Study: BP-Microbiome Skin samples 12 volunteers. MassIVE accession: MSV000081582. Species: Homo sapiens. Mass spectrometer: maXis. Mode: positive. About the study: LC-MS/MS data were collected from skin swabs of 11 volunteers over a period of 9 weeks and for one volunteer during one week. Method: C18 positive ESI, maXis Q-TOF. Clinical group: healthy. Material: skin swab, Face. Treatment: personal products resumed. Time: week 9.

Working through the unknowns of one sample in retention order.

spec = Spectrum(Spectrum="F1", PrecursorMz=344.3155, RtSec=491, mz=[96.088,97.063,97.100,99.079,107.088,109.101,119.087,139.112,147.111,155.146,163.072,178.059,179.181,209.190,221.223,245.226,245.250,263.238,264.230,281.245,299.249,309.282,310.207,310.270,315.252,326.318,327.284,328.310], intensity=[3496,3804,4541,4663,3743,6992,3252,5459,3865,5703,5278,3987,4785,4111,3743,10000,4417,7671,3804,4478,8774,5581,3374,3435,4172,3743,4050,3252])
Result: Tentative composition C20H42NO3+. Some main peaks are unassigned, so the spectrum may be mixed.

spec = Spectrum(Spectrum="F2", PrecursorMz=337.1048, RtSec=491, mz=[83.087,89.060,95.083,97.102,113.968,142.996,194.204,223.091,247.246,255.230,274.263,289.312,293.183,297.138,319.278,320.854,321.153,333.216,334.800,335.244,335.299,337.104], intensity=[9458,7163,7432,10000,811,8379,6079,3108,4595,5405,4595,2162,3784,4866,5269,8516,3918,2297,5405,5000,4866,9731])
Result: Tentative composition C18H18NaO5+. The call may need more than this one scan.

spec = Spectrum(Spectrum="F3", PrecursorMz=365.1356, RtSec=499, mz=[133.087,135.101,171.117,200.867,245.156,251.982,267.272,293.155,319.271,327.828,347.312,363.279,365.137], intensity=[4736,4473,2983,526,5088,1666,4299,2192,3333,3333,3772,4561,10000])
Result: By mass alone: 171.117 C13H15+, 135.101 C6H15O3+.

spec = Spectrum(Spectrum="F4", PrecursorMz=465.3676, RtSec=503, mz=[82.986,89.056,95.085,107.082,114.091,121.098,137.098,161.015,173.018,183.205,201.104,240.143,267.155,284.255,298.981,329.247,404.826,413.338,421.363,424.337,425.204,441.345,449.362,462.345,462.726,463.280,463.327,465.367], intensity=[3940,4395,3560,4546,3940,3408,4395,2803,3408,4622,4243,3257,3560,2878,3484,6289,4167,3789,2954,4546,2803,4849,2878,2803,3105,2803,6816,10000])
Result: Tentative composition C30H50NaO2+. This ion alone may not settle the call. Some main peaks are unassigned, so the spectrum may be mixed.

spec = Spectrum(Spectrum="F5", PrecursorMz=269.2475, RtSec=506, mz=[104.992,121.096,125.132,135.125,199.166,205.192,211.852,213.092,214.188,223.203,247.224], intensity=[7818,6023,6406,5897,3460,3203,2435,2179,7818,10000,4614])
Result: Possibly a dimer of the ion at 135.125. By mass alone: 125.132 C9H17+.

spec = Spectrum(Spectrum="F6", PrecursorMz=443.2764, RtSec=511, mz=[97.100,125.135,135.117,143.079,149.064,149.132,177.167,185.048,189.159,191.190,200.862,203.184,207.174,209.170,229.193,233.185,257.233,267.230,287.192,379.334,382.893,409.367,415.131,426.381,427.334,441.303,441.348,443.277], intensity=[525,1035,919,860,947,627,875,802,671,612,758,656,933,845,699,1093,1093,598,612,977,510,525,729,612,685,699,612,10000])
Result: Composition C25H40NaO5+; not identified further. This ion alone may not settle the call.

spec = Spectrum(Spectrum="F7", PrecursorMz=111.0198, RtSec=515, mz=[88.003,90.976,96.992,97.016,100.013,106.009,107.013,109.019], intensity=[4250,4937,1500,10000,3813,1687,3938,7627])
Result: Tentative composition C2H8O3P+. A better scan would help confirm this. Some main peaks are unassigned, so the spectrum may be mixed.

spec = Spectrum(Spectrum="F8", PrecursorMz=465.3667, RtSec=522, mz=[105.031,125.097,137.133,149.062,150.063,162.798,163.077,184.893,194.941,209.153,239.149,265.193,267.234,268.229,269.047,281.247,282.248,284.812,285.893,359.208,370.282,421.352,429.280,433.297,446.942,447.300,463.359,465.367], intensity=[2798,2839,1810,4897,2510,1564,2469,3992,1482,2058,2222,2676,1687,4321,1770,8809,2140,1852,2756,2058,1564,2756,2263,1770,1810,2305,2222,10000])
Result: By mass alone: 137.133 C10H17+, 125.097 C8H13O+.

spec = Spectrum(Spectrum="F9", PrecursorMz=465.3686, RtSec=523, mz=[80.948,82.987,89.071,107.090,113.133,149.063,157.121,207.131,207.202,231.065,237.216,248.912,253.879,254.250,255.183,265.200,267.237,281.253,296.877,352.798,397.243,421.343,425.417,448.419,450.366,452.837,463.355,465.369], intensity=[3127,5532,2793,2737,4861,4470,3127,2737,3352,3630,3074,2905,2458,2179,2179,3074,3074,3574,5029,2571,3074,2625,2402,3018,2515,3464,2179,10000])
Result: By mass alone: 113.133 C8H17+, 89.071 C3H9N2O+.

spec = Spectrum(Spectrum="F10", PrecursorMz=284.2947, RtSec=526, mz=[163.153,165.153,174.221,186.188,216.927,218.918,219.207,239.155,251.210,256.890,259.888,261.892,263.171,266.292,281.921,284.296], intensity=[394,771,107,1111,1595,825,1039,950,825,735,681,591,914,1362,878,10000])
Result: Tentative composition C18H38NO+.

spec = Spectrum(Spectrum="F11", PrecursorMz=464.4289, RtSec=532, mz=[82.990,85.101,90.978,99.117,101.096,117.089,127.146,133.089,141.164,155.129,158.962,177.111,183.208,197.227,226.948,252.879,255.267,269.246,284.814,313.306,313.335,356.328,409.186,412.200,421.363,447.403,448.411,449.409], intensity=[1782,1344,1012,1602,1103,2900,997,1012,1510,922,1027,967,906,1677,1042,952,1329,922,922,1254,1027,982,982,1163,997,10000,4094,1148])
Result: Ion C26H58NO5+, likely [M+NH4]+ of C26H54O5; structure open. A better scan would help confirm this.
Structure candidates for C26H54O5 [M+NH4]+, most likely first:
- 2-[2-[2-(2-octadecoxyethoxy)ethoxy]ethoxy]ethanol, CCCCCCCCCCCCCCCCCCOCCOCCOCCOCCO: 0.24
- something else: 0.76
Assigned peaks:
- 85.101 C6H13+
- 99.117 C7H15+
- 101.096 C6H13O+
- 141.164 C10H21+
- 197.227 C14H29+
- 255.267 C17H35O+
- 447.403 C26H55O5+ (NH3 lost)

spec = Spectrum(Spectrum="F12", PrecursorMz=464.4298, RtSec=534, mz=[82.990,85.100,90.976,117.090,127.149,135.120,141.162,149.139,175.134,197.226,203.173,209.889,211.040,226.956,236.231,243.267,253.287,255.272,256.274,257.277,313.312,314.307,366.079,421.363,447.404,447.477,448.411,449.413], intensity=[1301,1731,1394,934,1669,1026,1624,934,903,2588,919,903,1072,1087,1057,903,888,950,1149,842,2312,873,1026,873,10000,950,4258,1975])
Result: Tentative composition C26H58NO5+. A better scan would help confirm this.

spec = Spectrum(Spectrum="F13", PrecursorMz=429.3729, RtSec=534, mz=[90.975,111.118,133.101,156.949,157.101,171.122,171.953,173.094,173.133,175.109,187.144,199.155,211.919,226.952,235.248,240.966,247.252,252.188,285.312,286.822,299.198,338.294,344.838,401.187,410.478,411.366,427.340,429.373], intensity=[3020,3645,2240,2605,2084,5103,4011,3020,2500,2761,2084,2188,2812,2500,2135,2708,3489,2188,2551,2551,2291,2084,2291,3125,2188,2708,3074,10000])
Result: Tentative composition C29H49O2+. Some main peaks are unassigned, so the spectrum may be mixed.

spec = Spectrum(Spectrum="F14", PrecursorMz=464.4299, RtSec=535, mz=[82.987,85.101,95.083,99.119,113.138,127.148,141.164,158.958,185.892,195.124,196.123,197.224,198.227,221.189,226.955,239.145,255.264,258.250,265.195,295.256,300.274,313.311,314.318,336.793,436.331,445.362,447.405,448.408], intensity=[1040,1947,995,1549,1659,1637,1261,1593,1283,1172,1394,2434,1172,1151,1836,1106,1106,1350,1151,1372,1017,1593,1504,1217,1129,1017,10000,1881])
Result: Tentative composition C26H58NO5+. A better scan would help confirm this.

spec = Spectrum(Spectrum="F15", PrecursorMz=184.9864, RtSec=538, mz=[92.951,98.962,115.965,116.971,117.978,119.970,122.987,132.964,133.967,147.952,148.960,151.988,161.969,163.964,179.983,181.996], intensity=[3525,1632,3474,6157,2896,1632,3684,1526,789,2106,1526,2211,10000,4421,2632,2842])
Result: Likely inorganic or metal-containing ion. A better scan would help confirm this.

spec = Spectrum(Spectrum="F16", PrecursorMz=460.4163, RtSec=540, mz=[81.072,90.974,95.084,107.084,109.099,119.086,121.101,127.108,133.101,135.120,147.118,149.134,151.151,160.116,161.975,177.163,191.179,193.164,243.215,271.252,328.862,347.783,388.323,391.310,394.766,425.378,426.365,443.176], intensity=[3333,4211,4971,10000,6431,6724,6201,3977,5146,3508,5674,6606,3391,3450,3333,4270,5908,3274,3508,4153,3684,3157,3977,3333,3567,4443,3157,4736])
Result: Tentative composition C30H54NO2+. Some main peaks are unassigned, so the spectrum may be mixed.

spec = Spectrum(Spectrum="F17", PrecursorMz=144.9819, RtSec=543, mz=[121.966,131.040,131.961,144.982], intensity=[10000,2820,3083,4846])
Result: Tentative composition C5H2N2NaS+. A better scan would help confirm this. Some main peaks are unassigned, so the spectrum may be mixed.

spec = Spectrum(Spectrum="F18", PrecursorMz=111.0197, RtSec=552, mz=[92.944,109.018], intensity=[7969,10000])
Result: Tentative composition C2H8O3P+. A better scan would help confirm this.

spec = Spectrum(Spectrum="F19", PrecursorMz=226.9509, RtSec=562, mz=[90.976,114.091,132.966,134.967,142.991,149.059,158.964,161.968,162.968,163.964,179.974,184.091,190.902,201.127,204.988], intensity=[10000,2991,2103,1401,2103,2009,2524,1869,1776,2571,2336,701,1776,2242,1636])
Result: Probably not a sample metabolite as such: salt cluster ion, C3H3O6Na4+. A better scan would help confirm this.
